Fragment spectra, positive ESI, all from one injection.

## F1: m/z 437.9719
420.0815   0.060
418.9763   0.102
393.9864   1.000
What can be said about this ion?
Reads as inorganic or metal-containing ion. RT = 884 s CE 35.

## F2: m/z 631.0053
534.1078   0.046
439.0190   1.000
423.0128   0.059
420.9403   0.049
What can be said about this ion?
Tentative formulas, best first: C14H21N2O22P2+ (64% of fragment height). RT = 888 s CE 35.

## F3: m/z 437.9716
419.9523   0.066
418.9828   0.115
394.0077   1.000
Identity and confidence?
Reads as inorganic or metal-containing ion. This scan alone may not settle the call. RT = 889 s CE 35.

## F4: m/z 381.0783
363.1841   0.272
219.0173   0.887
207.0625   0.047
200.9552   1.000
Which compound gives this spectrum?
Tentative formulas, best first: C13H21N2O7S2+ (54% of fragment height). RT = 895 s CE 35.

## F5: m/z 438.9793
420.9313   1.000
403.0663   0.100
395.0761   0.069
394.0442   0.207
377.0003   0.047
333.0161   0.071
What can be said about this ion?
Reads as inorganic or metal-containing ion. This scan alone may not settle the call. RT = 912 s CE 35.

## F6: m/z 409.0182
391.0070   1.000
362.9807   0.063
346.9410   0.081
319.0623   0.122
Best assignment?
Mass differences fit H2O to 391.0070. Tentative formulas, best first: C16H18KO6S2+ (65% of fragment height). RT = 913 s CE 35.

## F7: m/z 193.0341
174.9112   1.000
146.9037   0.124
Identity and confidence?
Reads as inorganic or metal-containing ion. This scan alone may not settle the call. RT = 917 s CE 35.

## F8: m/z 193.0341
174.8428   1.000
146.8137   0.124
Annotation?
Reads as inorganic or metal-containing ion. This scan alone may not settle the call. RT = 922 s CE 35.

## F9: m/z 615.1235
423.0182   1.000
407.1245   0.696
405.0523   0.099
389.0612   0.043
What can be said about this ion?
Tentative formulas, best first: C22H33O16P2+ (96% of fragment height). Top candidate: [M+H]+ of C22H32O16P2. RT = 925 s CE 35.

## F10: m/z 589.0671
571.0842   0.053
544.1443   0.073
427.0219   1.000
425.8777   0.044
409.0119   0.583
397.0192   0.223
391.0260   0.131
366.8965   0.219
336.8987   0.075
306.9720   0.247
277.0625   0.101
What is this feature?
Tentative formulas, best first: C14H27N2O19P2+ (81% of fragment height). RT = 929 s CE 35.

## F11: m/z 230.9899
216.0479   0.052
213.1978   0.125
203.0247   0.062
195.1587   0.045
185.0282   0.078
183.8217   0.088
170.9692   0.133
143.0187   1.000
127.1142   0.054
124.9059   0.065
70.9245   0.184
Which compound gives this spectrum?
Mass differences fit C2H4O2 to 170.9692. Tentative formulas, best first: C4H8O9P+ (27% of fragment height). RT = 932 s CE 35.

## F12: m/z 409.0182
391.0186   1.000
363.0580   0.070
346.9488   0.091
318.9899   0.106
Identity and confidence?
Reads as inorganic or metal-containing ion. This scan alone may not settle the call. RT = 936 s CE 35.

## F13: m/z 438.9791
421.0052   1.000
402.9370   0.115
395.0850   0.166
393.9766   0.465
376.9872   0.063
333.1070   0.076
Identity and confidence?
Reads as inorganic or metal-containing ion. This scan alone may not settle the call. RT = 936 s CE 35.

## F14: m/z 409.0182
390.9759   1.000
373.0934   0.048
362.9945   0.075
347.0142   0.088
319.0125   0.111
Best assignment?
Reads as inorganic or metal-containing ion. RT = 939 s CE 35.

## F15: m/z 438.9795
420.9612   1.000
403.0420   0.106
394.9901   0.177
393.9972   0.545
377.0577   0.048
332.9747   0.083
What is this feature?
Reads as inorganic or metal-containing ion. This scan alone may not settle the call. RT = 939 s CE 35.

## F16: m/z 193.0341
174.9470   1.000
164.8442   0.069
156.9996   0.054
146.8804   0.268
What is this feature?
Reads as inorganic or metal-containing ion. RT = 946 s CE 35.

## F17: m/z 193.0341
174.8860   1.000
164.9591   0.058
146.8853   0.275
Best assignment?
Reads as inorganic or metal-containing ion. RT = 949 s CE 35.

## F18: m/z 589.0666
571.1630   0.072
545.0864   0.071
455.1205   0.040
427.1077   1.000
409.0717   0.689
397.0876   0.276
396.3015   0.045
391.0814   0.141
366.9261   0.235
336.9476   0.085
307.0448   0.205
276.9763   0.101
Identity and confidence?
No confident match or formula. RT = 959 s CE 35.

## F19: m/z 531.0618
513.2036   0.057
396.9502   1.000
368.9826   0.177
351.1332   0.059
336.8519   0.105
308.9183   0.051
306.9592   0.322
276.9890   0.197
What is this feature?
Reads as inorganic or metal-containing ion. RT = 962 s CE 35.

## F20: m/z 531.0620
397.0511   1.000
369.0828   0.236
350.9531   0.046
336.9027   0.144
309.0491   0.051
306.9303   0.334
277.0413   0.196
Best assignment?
Reads as inorganic or metal-containing ion. This scan alone may not settle the call. RT = 967 s CE 35.

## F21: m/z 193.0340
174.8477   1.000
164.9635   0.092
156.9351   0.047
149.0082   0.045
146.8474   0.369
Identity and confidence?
Reads as inorganic or metal-containing ion. The spectrum may be mixed. RT = 975 s CE 35.

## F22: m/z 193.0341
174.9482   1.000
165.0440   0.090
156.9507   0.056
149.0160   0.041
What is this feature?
Reads as inorganic or metal-containing ion. This scan alone may not settle the call. RT = 978 s CE 35.

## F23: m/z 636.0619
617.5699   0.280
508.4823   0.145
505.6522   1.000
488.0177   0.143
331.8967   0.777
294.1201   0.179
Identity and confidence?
Reads as inorganic or metal-containing ion. RT = 1036 s CE 35.

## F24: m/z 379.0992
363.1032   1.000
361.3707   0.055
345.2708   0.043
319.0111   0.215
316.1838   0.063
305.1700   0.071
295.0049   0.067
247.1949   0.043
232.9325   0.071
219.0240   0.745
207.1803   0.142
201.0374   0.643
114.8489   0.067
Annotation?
Not annotated. RT = 1053 s CE 35.

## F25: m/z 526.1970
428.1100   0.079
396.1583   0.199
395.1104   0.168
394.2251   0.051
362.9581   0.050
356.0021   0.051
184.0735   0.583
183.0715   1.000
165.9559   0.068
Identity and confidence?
Tentative formulas, best first: C20H37N3O9PS+ (77% of fragment height). The spectrum may be mixed. RT = 1068 s CE 35.

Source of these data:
Listed for the study as a whole: Petroselinum crispum, blank sample
Mass spectrometer: LTQ-FT (Thermo Fisher Scientific)
Run details: tissue: root; organism: Petroselinum crispum; cultivar: Paramount; treatment: cultivation shelf grown, 15N labeled
Dataset: LC-MS analysis of parsley
Accession: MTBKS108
